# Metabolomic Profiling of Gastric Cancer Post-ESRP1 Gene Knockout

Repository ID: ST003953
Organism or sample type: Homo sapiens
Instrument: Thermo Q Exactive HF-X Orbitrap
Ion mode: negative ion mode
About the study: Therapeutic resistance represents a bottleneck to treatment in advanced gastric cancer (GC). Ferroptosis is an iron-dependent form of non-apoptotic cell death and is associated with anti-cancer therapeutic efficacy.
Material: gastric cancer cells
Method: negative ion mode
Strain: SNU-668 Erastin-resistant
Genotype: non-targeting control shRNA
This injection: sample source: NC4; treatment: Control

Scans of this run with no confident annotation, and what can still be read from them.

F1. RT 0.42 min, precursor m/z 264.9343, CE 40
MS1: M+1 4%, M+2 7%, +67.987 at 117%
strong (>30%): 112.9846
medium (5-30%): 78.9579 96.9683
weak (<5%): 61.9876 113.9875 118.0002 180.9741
Likely inorganic or metal-containing ion. A better scan would help confirm this. (p = 0.78)

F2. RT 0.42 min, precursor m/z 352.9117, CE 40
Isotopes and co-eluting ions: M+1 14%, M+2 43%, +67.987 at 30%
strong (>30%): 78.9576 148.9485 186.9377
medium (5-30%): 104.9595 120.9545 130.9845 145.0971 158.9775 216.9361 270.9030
Likely inorganic or metal-containing ion. (p = 0.65)

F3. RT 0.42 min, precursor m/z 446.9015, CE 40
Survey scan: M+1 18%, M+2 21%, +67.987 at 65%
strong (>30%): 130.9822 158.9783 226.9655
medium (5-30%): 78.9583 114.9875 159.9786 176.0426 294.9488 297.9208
Likely inorganic or metal-containing ion. (p = 0.80)

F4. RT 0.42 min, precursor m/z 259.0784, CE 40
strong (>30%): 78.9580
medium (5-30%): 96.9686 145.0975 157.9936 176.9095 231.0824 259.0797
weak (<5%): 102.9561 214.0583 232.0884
Formula: undetermined. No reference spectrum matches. The spectrum may be mixed.

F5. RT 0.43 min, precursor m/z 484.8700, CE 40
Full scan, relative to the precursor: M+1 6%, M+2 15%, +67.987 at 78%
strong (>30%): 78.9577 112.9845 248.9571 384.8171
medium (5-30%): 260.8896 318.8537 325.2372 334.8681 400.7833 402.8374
Likely inorganic or metal-containing ion. (p = 0.80)

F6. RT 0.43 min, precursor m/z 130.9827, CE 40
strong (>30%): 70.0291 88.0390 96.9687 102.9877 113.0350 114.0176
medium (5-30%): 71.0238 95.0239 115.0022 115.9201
Mass differences fit CO to 102.9877. Formula: undetermined. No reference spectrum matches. The spectrum may be mixed.

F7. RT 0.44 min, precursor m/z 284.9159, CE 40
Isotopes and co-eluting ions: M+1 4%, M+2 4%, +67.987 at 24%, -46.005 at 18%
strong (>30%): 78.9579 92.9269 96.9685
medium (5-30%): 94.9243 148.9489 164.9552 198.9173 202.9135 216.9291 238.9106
Likely inorganic or metal-containing ion. (p = 0.80)

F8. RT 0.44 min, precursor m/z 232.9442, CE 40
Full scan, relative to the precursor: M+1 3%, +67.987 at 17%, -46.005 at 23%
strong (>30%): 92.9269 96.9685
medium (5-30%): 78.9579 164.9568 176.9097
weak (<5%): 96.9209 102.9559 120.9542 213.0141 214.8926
Likely inorganic or metal-containing ion. (p = 0.80)
